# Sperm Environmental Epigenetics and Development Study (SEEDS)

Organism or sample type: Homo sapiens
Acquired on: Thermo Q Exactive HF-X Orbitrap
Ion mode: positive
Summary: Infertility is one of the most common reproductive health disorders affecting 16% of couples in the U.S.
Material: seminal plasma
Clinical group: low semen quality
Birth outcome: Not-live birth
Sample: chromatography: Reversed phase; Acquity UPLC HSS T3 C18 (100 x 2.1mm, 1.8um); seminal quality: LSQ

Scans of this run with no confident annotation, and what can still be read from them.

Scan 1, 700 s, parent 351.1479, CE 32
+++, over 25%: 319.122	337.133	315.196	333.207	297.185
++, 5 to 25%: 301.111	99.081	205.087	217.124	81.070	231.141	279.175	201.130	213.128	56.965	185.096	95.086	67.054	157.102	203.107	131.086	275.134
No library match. No formula scored well. Mass differences fit CH4O to 319.122. Low-mass fragments fit 131.086 C10H11+, 99.081 C6H11O+, 95.086 C7H11+, 81.070 C6H9+, 67.054 C5H7+. The spectrum may be mixed.

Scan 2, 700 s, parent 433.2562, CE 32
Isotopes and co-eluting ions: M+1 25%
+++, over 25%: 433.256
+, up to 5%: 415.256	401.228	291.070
Ion formula probably C23H38NaO6+. A better scan would help confirm this.

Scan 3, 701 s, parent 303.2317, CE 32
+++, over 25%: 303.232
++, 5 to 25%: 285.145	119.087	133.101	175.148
Ion formula probably C20H31O2+. The spectrum may be mixed.

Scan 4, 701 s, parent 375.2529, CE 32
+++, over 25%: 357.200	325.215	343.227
Ion formula probably C23H35O4+. The spectrum may be mixed.

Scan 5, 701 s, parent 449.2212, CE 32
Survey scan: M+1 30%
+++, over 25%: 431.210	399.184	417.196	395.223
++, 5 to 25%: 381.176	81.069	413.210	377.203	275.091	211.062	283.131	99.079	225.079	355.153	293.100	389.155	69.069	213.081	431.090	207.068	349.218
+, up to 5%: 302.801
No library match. Tentative formulas, best first: C22H33N4O4S+ (score 0.20, explains 89%). Mass differences fit H2O to 431.210, CH4O to 417.196. Low-mass fragments fit 81.069 C6H9+, 69.069 C5H9+.

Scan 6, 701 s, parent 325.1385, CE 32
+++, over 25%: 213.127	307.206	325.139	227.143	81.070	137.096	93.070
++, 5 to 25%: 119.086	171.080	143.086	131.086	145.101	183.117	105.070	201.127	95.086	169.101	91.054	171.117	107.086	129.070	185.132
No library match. No formula scored well. Low-mass fragments fit 171.117 C13H15+, 145.101 C11H13+, 143.086 C11H11+, 137.096 C9H13O+, 131.086 C10H11+, 129.070 C10H9+, 119.086 C9H11+, 107.086 C8H11+, 105.070 C8H9+, 95.086 C7H11+, 93.070 C7H9+, 91.054 C7H7+, 81.070 C6H9+. Often a marker: 91.054 (benzyl or tropylium); isomers are possible. The spectrum may be mixed.

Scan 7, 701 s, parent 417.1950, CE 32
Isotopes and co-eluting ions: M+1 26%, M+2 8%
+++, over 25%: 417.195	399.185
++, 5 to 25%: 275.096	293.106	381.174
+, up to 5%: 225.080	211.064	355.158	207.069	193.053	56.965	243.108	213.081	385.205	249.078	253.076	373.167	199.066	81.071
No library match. No formula scored well. Mass differences fit H2O to 399.185, 2 H2O to 381.174.

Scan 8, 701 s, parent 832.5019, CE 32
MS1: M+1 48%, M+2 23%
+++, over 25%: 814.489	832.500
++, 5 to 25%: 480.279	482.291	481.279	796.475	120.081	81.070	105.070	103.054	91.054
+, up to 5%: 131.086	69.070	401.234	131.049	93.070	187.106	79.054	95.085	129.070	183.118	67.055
Ion formula probably C38H70N7O13+. This spectrum alone may not be enough to confirm it.

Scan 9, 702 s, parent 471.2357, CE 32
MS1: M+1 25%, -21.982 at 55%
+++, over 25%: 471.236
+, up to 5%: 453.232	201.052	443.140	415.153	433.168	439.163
Ion formula probably C25H36NaO7+.

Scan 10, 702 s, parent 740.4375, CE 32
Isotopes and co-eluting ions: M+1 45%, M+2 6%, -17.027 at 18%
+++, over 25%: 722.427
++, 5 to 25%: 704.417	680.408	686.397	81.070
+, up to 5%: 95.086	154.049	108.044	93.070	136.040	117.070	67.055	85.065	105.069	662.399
Ion formula probably C42H62NO10+.
Fragment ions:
- m/z 81.070 C6H9+
- m/z 95.086 C7H11+
- m/z 154.049 C7H8NO3+
- m/z 704.417 C42H58NO8+ (loss of 2 H2O)
- m/z 722.427 C42H60NO9+ (loss of H2O)

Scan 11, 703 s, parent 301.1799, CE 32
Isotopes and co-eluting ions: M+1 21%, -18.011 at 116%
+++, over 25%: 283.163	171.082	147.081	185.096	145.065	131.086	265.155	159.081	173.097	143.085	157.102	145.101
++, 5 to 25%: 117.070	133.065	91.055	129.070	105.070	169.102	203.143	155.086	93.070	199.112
Ion formula probably C19H25O3+.
Fragment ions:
- m/z 91.055 C7H7+
- m/z 93.070 C7H9+
- m/z 105.070 C8H9+
- m/z 117.070 C9H9+
- m/z 129.070 C10H9+
- m/z 131.086 C10H11+
- m/z 133.065 C9H9O+
- m/z 143.085 C11H11+
- m/z 145.065 C10H9O+
- m/z 145.101 C11H13+
- m/z 147.081 C10H11O+
- m/z 155.086 C12H11+
- m/z 157.102 C12H13+
- m/z 159.081 C11H11O+
- m/z 169.102 C13H13+
- m/z 173.097 C12H13O+
- m/z 185.096 C13H13O+
- m/z 199.112 C14H15O+
- m/z 203.143 C14H19O+ (loss of C5H6O2)

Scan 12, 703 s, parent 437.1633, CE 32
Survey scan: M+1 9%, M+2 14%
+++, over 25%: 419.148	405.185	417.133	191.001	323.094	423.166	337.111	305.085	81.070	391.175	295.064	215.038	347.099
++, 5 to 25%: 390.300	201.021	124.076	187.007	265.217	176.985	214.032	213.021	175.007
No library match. No formula scored well. Low-mass fragments fit 124.076 C7H10NO+, 81.070 C6H9+.

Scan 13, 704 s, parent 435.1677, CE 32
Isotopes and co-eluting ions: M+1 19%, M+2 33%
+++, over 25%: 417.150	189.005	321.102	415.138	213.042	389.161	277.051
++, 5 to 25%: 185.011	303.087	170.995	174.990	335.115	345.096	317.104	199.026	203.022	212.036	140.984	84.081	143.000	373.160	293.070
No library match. No formula scored well. Low-mass fragments fit 84.081 C5H10N+.

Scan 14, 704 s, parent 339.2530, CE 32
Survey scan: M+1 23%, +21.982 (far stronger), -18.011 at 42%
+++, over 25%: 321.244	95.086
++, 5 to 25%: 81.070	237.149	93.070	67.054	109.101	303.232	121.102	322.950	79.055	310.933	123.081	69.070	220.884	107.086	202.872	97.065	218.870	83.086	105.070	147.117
Likely formula C20H34O4 ([M+H]+, ion C20H35O4+).
Fragment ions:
- m/z 67.054 C5H7+
- m/z 69.070 C5H9+
- m/z 79.055 C6H7+
- m/z 81.070 C6H9+
- m/z 83.086 C6H11+
- m/z 93.070 C7H9+
- m/z 95.086 C7H11+
- m/z 97.065 C6H9O+
- m/z 105.070 C8H9+
- m/z 107.086 C8H11+
- m/z 109.101 C8H13+
- m/z 121.102 C9H13+
- m/z 123.081 C8H11O+
- m/z 147.117 C11H15+
- m/z 237.149 C14H21O3+
- m/z 303.232 C20H31O2+ (loss of 2 H2O)

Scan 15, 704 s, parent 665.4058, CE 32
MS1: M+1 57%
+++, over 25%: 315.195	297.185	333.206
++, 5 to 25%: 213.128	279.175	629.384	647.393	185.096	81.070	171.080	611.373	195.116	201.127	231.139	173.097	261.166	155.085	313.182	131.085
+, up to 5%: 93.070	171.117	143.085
Ion formula probably C40H57O8+.
Fragment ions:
- m/z 81.070 C6H9+
- m/z 93.070 C7H9+
- m/z 131.085 C10H11+
- m/z 143.085 C11H11+
- m/z 171.080 C12H11O+
- m/z 171.117 C13H15+
- m/z 173.097 C12H13O+
- m/z 185.096 C13H13O+
- m/z 195.116 C15H15+
- m/z 201.127 C14H17O+
- m/z 213.128 C15H17O+
- m/z 231.139 C15H19O2+
- m/z 279.175 C20H23O+
- m/z 297.185 C20H25O2+
- m/z 315.195 C20H27O3+
- m/z 333.206 C20H29O4+
- m/z 611.373 C40H51O5+ (loss of 3 H2O)
- m/z 629.384 C40H53O6+ (loss of 2 H2O)
- m/z 647.393 C40H55O7+ (loss of H2O)

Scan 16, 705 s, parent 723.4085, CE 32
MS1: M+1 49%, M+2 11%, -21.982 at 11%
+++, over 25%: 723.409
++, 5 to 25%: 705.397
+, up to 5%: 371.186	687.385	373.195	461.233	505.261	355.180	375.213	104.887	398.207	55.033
Ion formula probably C40H60NaO10+.
Fragment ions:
- m/z 371.186 C22H27O5+
- m/z 373.195 C29H25+
- m/z 375.213 C20H32NaO5+
- m/z 705.397 C40H58NaO9+ (loss of H2O)
- m/z 723.409 precursor

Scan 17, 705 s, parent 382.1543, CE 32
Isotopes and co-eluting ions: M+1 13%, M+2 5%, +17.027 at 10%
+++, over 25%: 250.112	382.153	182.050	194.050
[M+H]+ of C16H23N5O4S, probably CSc1nc(NCC=C(C)C)c2ncn(C3OC(CO)C(O)C3O)c2n1. Class: Purine nucleosides.
Ranked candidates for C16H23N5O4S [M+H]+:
- 0.78 CSc1nc(NCC=C(C)C)c2ncn(C3OC(CO)C(O)C3O)c2n1
- 0.22 not listed
Fragment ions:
- m/z 182.050 C6H8N5S+
- m/z 194.050 C7H8N5S+
- m/z 250.112 C11H16N5S+
- m/z 382.153 precursor

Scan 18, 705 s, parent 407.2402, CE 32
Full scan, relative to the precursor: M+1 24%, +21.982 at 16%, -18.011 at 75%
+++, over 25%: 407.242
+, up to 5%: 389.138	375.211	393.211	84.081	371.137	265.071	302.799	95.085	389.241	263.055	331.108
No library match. No formula scored well. Low-mass fragments fit 95.085 C7H11+, 84.081 C5H10N+. Often a marker: 84.081 (lysine or pipecolate immonium); isomers are possible.

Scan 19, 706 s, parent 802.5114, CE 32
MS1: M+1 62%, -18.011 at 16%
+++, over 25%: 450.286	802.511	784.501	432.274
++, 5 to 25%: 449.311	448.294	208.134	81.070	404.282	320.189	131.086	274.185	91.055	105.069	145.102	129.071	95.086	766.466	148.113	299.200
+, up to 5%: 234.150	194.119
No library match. No formula scored well. Mass differences fit H2O to 784.501. Low-mass fragments fit 148.113 C10H14N+, 131.086 C10H11+, 95.086 C7H11+, 91.055 C7H7+, 81.070 C6H9+.

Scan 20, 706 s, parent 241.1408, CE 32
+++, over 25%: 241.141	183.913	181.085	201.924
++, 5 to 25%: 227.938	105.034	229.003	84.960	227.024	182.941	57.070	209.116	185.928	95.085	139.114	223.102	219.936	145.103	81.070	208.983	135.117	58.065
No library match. No formula scored well. Low-mass fragments fit 58.065 C3H8N+, 57.070 C4H9+. The spectrum may be mixed.

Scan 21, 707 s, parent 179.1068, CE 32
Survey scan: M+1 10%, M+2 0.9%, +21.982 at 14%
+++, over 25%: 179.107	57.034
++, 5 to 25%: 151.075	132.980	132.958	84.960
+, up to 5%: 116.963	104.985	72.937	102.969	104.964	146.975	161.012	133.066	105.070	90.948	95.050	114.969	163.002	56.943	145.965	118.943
Likely formula C11H14O2 ([M+H]+, ion C11H15O2+).
Ranked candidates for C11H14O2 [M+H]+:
- 0.19 1-(4-ethoxyphenyl)propan-1-one, CCOc1ccc(C(=O)CC)cc1
- 0.81 not listed
Fragment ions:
- m/z 57.034 C3H5O+
- m/z 95.050 C6H7O+ (loss of C5H8O)
- m/z 105.070 C8H9+ (loss of C3H6O2)
- m/z 133.066 C9H9O+ (loss of C2H6O)
- m/z 151.075 C9H11O2+ (loss of C2H4)
- m/z 179.107 precursor

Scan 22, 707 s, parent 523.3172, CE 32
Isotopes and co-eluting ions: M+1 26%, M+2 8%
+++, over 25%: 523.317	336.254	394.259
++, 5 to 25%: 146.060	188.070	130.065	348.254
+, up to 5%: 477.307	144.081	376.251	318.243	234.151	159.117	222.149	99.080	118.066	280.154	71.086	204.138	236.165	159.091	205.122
Ion formula probably C31H43N2O5+.
Fragment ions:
- m/z 71.086 C5H11+
- m/z 99.080 C6H11O+
- m/z 118.066 C8H8N+
- m/z 130.065 C9H8N+
- m/z 144.081 C10H10N+
- m/z 146.060 C9H8NO+
- m/z 159.091 C10H11N2+
- m/z 159.117 C12H15+
- m/z 188.070 C11H10NO2+
- m/z 204.138 C13H18NO+
- m/z 222.149 C13H20NO2+
- m/z 236.165 C14H22NO2+
- m/z 280.154 C15H22NO4+
- m/z 318.243 C20H32NO2+
- m/z 336.254 C20H34NO3+
- m/z 348.254 C21H34NO3+
- m/z 376.251 C25H32N2O+•
- m/z 394.259 C22H36NO5+
- m/z 523.317 precursor
